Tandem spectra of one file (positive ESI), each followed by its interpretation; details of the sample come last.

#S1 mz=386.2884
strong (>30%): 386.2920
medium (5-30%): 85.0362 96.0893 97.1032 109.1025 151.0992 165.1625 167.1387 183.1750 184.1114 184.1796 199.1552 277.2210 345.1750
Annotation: Tentative composition C21H40NO5+. Another ion of the same compound would help confirm this. RT = 4.7 min

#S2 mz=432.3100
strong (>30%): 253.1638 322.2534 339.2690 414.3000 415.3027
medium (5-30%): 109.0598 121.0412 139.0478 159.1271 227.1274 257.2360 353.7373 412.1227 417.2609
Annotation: Fragment formulas: 414.3000 C26H40NO3+, 339.2690 C24H35O+, 322.2534 C23H32N+. Tentative composition C26H42NO4+. Some main peaks are unassigned, so the spectrum may be mixed. RT = 4.7 min

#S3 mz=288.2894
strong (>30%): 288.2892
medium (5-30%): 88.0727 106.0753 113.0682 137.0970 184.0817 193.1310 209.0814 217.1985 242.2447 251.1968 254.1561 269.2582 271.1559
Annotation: Tentative composition C17H38NO2+. A better scan would help confirm this. Some main peaks are unassigned, so the spectrum may be mixed. RT = 4.7 min

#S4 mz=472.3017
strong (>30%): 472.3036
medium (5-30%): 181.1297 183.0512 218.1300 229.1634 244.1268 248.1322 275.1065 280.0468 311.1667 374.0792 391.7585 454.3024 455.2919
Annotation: Tentative composition C26H43NNaO5+. A better scan would help confirm this. RT = 4.8 min

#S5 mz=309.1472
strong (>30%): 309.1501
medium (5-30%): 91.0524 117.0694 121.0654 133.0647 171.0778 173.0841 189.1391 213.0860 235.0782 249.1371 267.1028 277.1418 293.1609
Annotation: Tentative composition C20H21O3+. A better scan would help confirm this. RT = 4.8 min

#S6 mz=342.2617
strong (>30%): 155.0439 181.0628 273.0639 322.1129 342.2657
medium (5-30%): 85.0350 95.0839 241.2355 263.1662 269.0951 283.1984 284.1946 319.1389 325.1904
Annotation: Tentative composition C19H36NO4+. A better scan would help confirm this. Some main peaks are unassigned, so the spectrum may be mixed. RT = 4.8 min

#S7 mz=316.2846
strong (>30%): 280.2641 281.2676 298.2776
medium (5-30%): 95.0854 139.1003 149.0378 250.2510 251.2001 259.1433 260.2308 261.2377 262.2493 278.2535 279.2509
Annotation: Fragments: 298.2776 C18H36NO2+, 280.2641 C18H34NO+, 250.2510 C17H32N+. Tentative composition C18H38NO3+. RT = 4.8 min

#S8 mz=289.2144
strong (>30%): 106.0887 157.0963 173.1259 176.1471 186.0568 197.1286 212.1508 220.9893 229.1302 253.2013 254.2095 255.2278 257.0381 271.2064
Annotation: Tentative composition C19H29O2+. A better scan would help confirm this. RT = 4.8 min

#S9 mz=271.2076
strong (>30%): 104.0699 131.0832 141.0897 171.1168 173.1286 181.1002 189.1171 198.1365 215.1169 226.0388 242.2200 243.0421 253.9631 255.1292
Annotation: Tentative composition C19H27O+. A better scan would help confirm this. Some main peaks are unassigned, so the spectrum may be mixed. RT = 4.8 min

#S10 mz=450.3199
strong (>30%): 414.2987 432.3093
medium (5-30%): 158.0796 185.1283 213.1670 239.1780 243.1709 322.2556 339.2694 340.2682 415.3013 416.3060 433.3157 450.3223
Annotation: Fragments: 432.3093 C26H42NO4+, 414.2987 C26H40NO3+, 339.2694 C24H35O+. [M+H]+ of C26H43NO5; best candidate, uncertain: glycodeoxycholic acid, CC(CCC(=O)NCC(=O)O)C1CCC2C3CCC4CC(O)CCC4(C)C3CC(O)C12C. RT = 4.8 min.
Ranked candidates for C26H43NO5 [M+H]+: glycodeoxycholic acid, CC(CCC(=O)NCC(=O)O)C1CCC2C3CCC4CC(O)CCC4(C)C3CC(O)C12C (57%) | Glycohyodeoxycholic acid, CC(CCC(=O)NCC(=O)O)C1CCC2C3CC(O)C4CC(O)CCC4(C)C3CCC12C (13%) | other (30%)

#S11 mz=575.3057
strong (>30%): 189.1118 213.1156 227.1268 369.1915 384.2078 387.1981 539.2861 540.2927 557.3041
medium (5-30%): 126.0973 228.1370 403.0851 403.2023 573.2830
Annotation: Ion formula C28H47O12+; adduct and structure open. A better scan would help confirm this. Some main peaks are unassigned, so the spectrum may be mixed. RT = 4.9 min

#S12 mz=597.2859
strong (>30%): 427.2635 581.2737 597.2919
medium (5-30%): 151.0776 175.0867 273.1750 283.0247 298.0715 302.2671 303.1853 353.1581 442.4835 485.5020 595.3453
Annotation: Ion formula C28H46NaO12+; adduct and structure open. Another ion of the same compound would help confirm this. RT = 4.9 min

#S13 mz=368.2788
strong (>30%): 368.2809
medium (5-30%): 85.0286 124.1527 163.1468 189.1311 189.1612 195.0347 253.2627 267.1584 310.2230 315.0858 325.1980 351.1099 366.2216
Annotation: Fragments: 267.1584 C15H23O4+, 163.1468 C12H19+, 85.0286 C4H5O2+. Tentative composition C21H38NO4+. RT = 4.9 min

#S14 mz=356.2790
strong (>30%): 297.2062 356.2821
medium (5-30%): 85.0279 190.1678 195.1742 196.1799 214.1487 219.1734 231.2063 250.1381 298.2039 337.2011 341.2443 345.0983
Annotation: Tentative composition C20H38NO4+. RT = 5.0 min

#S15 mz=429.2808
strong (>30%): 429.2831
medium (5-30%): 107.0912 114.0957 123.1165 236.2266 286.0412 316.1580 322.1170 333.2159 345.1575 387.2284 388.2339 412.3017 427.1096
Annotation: Ion formula C21H42NaO7+; adduct and structure open. Another ion of the same compound would help confirm this. RT = 5.0 min

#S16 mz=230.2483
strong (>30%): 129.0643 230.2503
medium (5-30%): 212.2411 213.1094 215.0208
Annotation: Tentative composition C14H32NO+. RT = 5.0 min

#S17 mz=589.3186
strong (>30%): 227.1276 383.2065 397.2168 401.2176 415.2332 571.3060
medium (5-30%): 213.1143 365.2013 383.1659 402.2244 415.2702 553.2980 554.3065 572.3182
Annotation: Assigned ions: 571.3060 C29H47O11+, 415.2332 C21H35O8+, 401.2176 C20H33O8+, 383.2065 C20H31O7+, 227.1276 C12H19O4+, 213.1143 C11H17O4+. Tentative composition C29H49O12+. RT = 5.0 min

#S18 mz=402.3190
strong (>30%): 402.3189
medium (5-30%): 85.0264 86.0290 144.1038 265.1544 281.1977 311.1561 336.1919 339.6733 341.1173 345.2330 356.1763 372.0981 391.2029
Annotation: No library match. No formula scored well. Low-mass fragments fit 144.1038 C7H14NO2+. RT = 5.1 min

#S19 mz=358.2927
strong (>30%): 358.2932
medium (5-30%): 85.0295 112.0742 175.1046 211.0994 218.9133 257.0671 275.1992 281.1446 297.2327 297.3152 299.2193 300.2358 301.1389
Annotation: Tentative composition C20H40NO4+. A better scan would help confirm this. RT = 5.1 min

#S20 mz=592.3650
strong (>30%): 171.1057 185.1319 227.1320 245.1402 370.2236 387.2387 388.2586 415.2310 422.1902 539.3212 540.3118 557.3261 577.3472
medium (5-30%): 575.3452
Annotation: Tentative composition C29H54NO11+. A better scan would help confirm this. RT = 5.1 min

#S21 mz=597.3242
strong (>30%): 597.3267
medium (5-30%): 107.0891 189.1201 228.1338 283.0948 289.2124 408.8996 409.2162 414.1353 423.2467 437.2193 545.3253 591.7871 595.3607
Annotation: Ion formula C29H50NaO11+; adduct and structure open. Another ion of the same compound would help confirm this. RT = 5.1 min

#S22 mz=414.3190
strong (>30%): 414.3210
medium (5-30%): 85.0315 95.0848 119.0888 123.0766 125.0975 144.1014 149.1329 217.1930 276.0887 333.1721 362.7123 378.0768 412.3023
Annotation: Tentative composition C23H44NO5+. A better scan would help confirm this. RT = 5.1 min

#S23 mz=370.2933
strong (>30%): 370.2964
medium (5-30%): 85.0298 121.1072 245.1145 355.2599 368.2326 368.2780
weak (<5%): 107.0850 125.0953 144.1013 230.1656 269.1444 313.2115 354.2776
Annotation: Tentative composition C21H40NO4+. A better scan would help confirm this. RT = 5.1 min

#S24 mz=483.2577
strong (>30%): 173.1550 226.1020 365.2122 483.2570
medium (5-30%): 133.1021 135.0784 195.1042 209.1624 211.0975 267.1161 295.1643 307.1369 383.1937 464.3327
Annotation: Ion formula C23H40NaO9+; adduct and structure open. Another ion of the same compound would help confirm this. RT = 5.2 min

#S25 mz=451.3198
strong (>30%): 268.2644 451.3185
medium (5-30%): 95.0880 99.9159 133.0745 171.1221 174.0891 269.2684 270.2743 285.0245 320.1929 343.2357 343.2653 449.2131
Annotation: Tentatively CCCCCCCCCCCCCC(=O)NCCC[N+](C)(C)CC(O)CS(=O)(=O)[O-] or a related isomer (C22H46N2O5S, [M+H]+). A better scan would help confirm this. RT = 5.2 min.
Ranked candidates for C22H46N2O5S [M+H]+: CCCCCCCCCCCCCC(=O)NCCC[N+](C)(C)CC(O)CS(=O)(=O)[O-] (59%) | other (41%)

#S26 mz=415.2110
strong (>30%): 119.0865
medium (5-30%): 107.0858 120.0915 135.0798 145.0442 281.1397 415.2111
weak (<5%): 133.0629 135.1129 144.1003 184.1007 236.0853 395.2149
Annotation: C24H31O6+; most likely C24H30O6 as [M+H]+. No structure assigned. A better scan would help confirm this. RT = 5.2 min

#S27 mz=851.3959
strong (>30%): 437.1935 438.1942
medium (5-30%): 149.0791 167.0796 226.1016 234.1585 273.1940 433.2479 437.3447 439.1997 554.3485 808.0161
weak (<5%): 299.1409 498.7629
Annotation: Tentative composition C48H60NaO12+. A better scan would help confirm this. RT = 5.2 min

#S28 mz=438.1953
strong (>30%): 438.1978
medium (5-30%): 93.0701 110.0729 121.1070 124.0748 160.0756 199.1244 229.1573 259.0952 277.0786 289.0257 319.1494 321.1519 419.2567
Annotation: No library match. No formula scored well. RT = 5.2 min

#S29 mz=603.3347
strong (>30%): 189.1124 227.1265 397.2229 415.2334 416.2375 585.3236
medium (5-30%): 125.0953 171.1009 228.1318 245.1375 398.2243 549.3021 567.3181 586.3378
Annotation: Tentative composition C30H51O12+. RT = 5.2 min

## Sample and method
Sample origin: Homo sapiens
Instrument: maXis
Preparation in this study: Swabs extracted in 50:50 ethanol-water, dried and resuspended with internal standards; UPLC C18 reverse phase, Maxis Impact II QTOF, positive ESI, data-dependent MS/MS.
Time: Week 10
Method: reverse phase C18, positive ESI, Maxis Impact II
Material: skin swab, armpit
Clinical group: healthy
Dataset: Lululemon clothes study
